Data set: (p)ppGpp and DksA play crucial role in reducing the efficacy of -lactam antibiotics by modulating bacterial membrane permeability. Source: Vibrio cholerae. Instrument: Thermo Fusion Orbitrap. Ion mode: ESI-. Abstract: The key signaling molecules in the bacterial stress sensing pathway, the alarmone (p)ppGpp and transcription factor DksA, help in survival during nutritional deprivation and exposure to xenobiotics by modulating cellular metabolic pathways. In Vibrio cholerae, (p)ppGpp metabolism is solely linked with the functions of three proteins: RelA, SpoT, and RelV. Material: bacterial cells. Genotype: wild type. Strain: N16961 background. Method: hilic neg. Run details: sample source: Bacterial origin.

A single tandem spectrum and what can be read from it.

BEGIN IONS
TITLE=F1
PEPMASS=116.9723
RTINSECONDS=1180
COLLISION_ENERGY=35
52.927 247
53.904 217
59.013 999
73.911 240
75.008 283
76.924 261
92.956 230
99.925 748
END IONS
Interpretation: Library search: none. Formula: undetermined. The spectrum may be mixed.
